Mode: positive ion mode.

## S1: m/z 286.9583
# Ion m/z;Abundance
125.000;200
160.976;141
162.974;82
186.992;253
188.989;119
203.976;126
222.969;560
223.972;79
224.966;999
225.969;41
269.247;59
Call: Composition C6H13Cl3O4P+; not identified further. The selected precursor is its M+2 isotope peak. RT = 24.3 min

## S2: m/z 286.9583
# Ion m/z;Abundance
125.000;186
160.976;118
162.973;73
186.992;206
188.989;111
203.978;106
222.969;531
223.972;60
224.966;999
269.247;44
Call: Composition C6H13Cl3O4P+; not identified further. The selected precursor is its M+2 isotope peak. RT = 24.4 min

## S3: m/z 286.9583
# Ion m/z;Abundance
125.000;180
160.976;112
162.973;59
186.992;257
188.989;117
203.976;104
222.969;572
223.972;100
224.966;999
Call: Composition C6H13Cl3O4P+; not identified further. The selected precursor is its M+2 isotope peak. RT = 24.5 min

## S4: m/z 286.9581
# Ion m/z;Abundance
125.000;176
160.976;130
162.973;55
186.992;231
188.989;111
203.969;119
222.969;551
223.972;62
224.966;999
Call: Tentative composition C6H13Cl3O4P+. The selected precursor is its M+2 isotope peak. RT = 25.7 min

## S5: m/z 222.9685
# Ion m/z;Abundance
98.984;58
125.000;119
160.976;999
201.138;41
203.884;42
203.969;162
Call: Tentative composition C4H10Cl2O4P+. Likely class: Organic phosphoric acids and derivatives. May be an in-source fragment. RT = 25.8 min

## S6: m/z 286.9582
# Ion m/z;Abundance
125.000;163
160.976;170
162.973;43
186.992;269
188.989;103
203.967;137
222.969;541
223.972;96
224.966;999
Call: Tentative composition C6H13Cl3O4P+. The selected precursor is its M+2 isotope peak. RT = 25.9 min

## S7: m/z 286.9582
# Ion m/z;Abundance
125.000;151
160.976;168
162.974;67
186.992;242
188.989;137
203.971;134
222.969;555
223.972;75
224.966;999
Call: Tentative composition C6H13Cl3O4P+. The selected precursor is its M+2 isotope peak. RT = 26.0 min

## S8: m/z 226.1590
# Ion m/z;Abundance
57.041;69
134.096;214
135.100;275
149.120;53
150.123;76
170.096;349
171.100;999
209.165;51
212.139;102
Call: Composition C16H20N+; not identified further. A better scan would help confirm this. Much of the strong signal is not assigned to this ion. RT = 26.2 min

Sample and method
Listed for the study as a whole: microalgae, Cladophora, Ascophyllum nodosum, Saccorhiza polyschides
MS platform: LTQ Orbitrap
Material: microalgal culture extract
Strain: CCAP 860-7
Extract: ethyl acetate
Title: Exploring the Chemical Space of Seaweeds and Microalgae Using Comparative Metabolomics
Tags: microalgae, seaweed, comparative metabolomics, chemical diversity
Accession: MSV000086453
